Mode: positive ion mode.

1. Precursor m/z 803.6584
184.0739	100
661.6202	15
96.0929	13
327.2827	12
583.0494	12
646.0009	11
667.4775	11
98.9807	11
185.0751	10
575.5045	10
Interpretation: Tentatively the lipid SM 40:1;O3 (C45H91N2O7P, [M+H]+). This scan alone may not settle the call. Estimated probability 0.67. RT 474 s.
Peaks:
  m/z 184.0739 C5H15NO4P+

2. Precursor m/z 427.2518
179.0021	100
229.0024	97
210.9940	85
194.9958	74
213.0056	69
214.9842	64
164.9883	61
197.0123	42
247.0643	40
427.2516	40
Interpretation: Not annotated. RT 590 s.

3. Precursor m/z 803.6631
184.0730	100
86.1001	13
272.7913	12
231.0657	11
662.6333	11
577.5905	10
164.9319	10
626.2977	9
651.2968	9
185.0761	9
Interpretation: Ion formula probably C45H92N2O7P+. RT 479 s.
Peaks:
  m/z 577.5905 C39H77O2+
  m/z 231.0657 C13H11O4+
  m/z 184.0730 C5H15NO4P+

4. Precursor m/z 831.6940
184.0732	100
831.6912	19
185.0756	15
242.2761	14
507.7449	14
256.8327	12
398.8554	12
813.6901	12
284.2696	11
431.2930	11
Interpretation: Tentatively the lipid SM 42:1;O3 (C47H95N2O7P, [M+H]+). Estimated probability 0.57. RT 469 s.
Peaks:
  m/z 831.6912 C47H96N2O7P+ precursor
  m/z 813.6901 C47H94N2O6P+ (H2O lost)
  m/z 184.0732 C5H15NO4P+

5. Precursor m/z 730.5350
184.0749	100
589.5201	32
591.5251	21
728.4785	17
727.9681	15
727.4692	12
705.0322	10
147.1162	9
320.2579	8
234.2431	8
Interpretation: Ion formula probably C40H77NO8P+. Class: Glycerophospholipids. Estimated probability 0.74. RT 601 s.
Peaks:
  m/z 589.5201 C38H69O4+
  m/z 320.2579 C20H34NO2+
  m/z 147.1162 C11H15+

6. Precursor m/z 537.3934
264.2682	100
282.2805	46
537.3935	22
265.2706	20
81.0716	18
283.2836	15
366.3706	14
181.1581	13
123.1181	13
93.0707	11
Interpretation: Low-mass fragments fit 123.1181 C9H15+, 93.0707 C7H9+. RT 545 s.

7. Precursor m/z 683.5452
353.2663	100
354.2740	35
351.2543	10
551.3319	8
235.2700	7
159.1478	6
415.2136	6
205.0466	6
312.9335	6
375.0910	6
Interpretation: Composition C38H76NaO8+; not identified further. This scan alone may not settle the call. Estimated probability 0.93. RT 503 s.
Peaks:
  m/z 351.2543 C21H35O4+

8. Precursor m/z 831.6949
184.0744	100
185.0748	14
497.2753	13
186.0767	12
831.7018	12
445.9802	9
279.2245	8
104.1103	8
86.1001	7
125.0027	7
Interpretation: Ion formula probably C47H96N2O7P+. Estimated probability 0.74. RT 496 s.

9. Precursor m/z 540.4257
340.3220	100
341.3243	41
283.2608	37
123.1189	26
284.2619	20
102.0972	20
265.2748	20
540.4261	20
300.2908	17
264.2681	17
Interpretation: Ion formula probably C31H58NO6+. RT 470 s.

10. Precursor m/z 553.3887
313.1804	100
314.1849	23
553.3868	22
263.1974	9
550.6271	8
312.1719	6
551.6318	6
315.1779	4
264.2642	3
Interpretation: Ion formula probably C30H58NaO5S+. Estimated probability 0.71. RT 653 s.
Possible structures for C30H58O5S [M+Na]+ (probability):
  37% Didodecyl 3,3'-sulphinylbispropionate, CCCCCCCCCCCCOC(=O)CC[S+]([O-])CCC(=O)OCCCCCCCCCCCC
  63% something else
Peaks:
  m/z 553.3868 C30H58NaO5S+ precursor
  m/z 313.1804 C15H30NaO3S+
  m/z 263.1974 C15H28NaO2+

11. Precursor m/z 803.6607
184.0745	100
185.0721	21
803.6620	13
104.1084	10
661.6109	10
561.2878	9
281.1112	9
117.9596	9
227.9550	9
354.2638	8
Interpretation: Tentatively the lipid SM 40:0;O4 (C45H93N2O8P, [M+H-H2O]+). Estimated probability 0.54. RT 489 s.
Peaks:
  m/z 803.6620 C45H92N2O7P+ precursor
  m/z 354.2638 C20H36NO4+
  m/z 104.1084 C5H14NO+

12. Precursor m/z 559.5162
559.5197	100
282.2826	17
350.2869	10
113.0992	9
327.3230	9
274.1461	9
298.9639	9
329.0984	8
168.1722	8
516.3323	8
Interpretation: Ion formula probably C34H68N2NaO2+. Another ion of the same compound would help confirm this. RT 626 s.

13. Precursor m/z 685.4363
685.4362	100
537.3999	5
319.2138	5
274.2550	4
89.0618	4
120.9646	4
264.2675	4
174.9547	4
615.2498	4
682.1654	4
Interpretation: Composition C42H63NaO4P+; not identified further. Another ion of the same compound would help confirm this. RT 768 s.

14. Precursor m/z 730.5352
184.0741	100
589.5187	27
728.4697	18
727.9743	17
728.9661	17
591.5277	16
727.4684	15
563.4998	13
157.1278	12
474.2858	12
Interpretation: Ion formula probably C40H77NO8P+. Estimated probability 0.74. RT 603 s.
Peaks:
  m/z 589.5187 C38H69O4+
  m/z 184.0741 C5H15NO4P+

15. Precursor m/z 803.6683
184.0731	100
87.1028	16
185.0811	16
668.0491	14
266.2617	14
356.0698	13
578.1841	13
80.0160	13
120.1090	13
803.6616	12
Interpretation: Ion formula probably C45H92N2O7P+. This scan alone may not settle the call. Estimated probability 0.72. RT 486 s.
Peaks:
  m/z 803.6616 C45H92N2O7P+ precursor
  m/z 185.0811 C9H13O4+
  m/z 184.0731 C5H15NO4P+

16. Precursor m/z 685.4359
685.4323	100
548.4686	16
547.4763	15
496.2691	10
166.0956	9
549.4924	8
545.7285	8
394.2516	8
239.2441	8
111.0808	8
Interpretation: Ion formula probably C42H63NaO4P+. Another ion of the same compound would help confirm this. RT 569 s.

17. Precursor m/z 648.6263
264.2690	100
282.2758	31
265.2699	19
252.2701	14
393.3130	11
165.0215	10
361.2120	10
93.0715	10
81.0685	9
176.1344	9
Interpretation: Likely the lipid Cer 42:2;O2 (C42H81NO3, [M+H]+). Estimated probability 0.74. RT 593 s.
Peaks:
  m/z 264.2690 C18H34N+
  m/z 252.2701 C17H34N+

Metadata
Source given for the study: Homo sapiens
MS platform: maXis
Preparation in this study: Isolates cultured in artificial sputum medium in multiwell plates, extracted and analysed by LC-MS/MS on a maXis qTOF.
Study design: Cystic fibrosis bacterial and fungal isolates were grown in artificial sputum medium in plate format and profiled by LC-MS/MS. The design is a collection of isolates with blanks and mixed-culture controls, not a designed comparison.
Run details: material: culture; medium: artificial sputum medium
Study: CF Strains ASM Media
Keywords: Cystic Fibrosis, isolates, pathogen
Repository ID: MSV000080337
